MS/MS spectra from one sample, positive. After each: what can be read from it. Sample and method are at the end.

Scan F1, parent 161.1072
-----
#1 144.080|999 (C10H10N+)
#2 143.072|422 (C10H9N+•)
#3 117.069|231 (C9H9+)
#4 115.054|184 (C9H7+)
#5 145.083|100
#6 155.060|95
#7 91.054|55 (C7H7+)
#8 127.054|53
#9 116.060|43
#10 128.050|36
#11 103.054|27
#12 118.068|26
#13 142.066|25
-----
[M+H]+ of C10H12N2, probably Tryptamine, NCCc1c[nH]c2ccccc12. Likely class: Indoles and derivatives. Observed at 1.2 min.
Structure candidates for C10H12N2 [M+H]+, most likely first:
  Tryptamine, NCCc1c[nH]c2ccccc12 (0.83)
  not listed (0.17)

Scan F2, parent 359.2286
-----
#1 183.112|999 (C9H15N2O2+)
#2 182.128|686 (C9H16N3O+)
#3 200.139|374 (C9H18N3O2+)
#4 138.091|257 (C8H12NO+)
#5 86.095|238
#6 72.080|220
#7 155.118|210 (C8H15N2O+)
#8 132.101|200 (C6H14NO2+)
#9 84.044|146 (C4H6NO+)
#10 83.059|109
#11 341.219|107 (C16H29N4O4+)
#12 210.126|96 (C15H16N+)
#13 110.072|95 (C5H8N3+)
#14 184.116|79
#15 101.070|77 (C4H9N2O+)
#16 129.067|77
#17 105.033|60 (C7H5O+)
#18 129.103|51 (C6H13N2O+)
#19 155.037|48
#20 70.065|46 (C4H8N+)
#21 229.131|45
#22 110.093|39
#23 156.076|39
-----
[M+H]+ of C16H30N4O5; a weak lead is Gln-Val-Leu, CC(C)CC(NC(=O)C(NC(=O)C(N)CCC(N)=O)C(C)C)C(=O)O or something close to it. Likely class: Carboxylic acids and derivatives. Observed at 2.2 min.
Structure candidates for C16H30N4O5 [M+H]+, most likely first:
  Gln-Val-Leu, CC(C)CC(NC(=O)C(NC(=O)C(N)CCC(N)=O)C(C)C)C(=O)O (0.37)
  Gln-Val-Ile, CCC(C)C(NC(=O)C(NC(=O)C(N)CCC(N)=O)C(C)C)C(=O)O (0.11)
  not listed (0.52)

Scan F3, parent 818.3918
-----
#1 818.393|999 (C38H56N7O13+ (precursor))
#2 558.276|437 (C24H40N5O10+)
#3 655.330|330
#4 231.135|234 (C11H15N6+)
#5 261.123|216 (C14H17N2O3+)
#6 559.281|215
#7 233.130|190
#8 136.076|154 (C8H10NO+)
#9 656.331|145
#10 328.147|86
#11 588.268|84
#12 374.172|71
#13 445.238|65
#14 560.270|64
#15 425.206|57
#16 284.120|55 (C7H18N5O7+)
-----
Best ion formula, uncertain: C38H56N7O13+. Observed at 2.4 min.

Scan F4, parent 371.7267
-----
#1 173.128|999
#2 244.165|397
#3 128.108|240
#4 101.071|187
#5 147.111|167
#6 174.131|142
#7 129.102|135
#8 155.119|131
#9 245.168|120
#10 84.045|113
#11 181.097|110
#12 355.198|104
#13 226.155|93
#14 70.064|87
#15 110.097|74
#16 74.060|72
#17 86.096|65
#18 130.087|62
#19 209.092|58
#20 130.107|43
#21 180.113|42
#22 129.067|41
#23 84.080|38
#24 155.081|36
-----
Low-mass fragments fit 130.087 C6H12NO2+, 129.102 C6H13N2O+, 110.097 C7H12N+, 101.071 C4H9N2O+, 86.096 C5H12N+, 74.060 C3H8NO+. Observed at 2.1 min.

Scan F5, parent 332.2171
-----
#1 173.128|999 (C8H17N2O2+)
#2 128.106|249
#3 187.146|210
#4 101.071|182 (C4H9N2O+)
#5 174.131|108
#6 72.081|94 (C4H10N+)
#7 86.095|94 (C5H12N+)
#8 129.102|92 (C6H13N2O+)
#9 120.081|67 (C8H10N+)
#10 110.095|63
#11 149.058|53 (C9H9O2+)
#12 142.121|50
#13 112.112|48 (C7H14N+)
#14 74.058|42
#15 155.116|40
#16 231.173|37
#17 128.073|36
#18 84.044|34
#19 143.112|30
#20 159.090|29
#21 110.069|26
#22 154.087|26
#23 68.050|25
#24 130.088|23
-----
Ion C15H30N3O5+, likely [M+H]+ of C15H29N3O5; structure open. A better scan would help confirm this. Observed at 2.4 min.
Structure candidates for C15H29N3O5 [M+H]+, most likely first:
  Thr-Val-Leu, CC(C)CC(NC(=O)C(NC(=O)C(N)C(C)O)C(C)C)C(=O)O (0.16)
  Thr-Val-Ile, CCC(C)C(NC(=O)C(NC(=O)C(N)C(C)O)C(C)C)C(=O)O (0.12)
  not listed (0.72)

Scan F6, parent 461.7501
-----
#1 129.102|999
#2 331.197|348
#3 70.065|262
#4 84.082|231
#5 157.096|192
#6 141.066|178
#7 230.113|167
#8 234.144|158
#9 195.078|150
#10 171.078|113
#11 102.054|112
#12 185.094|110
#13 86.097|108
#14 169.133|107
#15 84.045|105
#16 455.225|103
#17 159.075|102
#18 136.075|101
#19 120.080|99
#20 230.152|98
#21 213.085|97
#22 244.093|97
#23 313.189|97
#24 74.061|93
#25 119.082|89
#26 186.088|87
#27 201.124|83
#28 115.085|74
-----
Low-mass fragments fit 159.075 C6H11N2O3+, 141.066 C6H9N2O2+, 129.102 C6H13N2O+, 120.080 C8H10N+, 102.054 C4H8NO2+, 86.097 C5H12N+, 74.061 C3H8NO+, 70.065 C4H8N+. Possible markers: 70.065 (proline immonium). Observed at 2.4 min.

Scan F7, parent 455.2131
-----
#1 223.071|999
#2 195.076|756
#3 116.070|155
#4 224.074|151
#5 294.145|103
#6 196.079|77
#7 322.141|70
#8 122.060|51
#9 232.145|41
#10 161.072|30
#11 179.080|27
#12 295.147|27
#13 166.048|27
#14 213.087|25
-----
Low-mass fragments fit 122.060 C7H8NO+, 116.070 C5H10NO2+. Observed at 1.3 min.

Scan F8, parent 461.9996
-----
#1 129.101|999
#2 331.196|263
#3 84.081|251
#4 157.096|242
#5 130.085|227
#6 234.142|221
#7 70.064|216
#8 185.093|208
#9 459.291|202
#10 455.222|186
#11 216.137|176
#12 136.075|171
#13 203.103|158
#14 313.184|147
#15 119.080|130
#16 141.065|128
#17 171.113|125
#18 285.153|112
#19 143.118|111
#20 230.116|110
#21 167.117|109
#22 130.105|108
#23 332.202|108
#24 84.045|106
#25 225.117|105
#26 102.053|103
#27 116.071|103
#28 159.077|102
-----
Low-mass fragments fit 141.065 C6H9N2O2+, 84.081 C5H10N+, 84.045 C4H6NO+, 70.064 C4H8N+. Possible markers: 84.081 (lysine or pipecolate immonium), 70.064 (proline immonium). Observed at 2.4 min.

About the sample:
Species: Acinonyx jubatus
Instrument: maXis
Run details: extract: 50% methanol; method: C18 UHPLC, maXis Q-TOF, positive mode; material: feces; treatment: beef-only diet
Title: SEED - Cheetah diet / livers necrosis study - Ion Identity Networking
Tags: cheetah, liver, diet, food, fecal
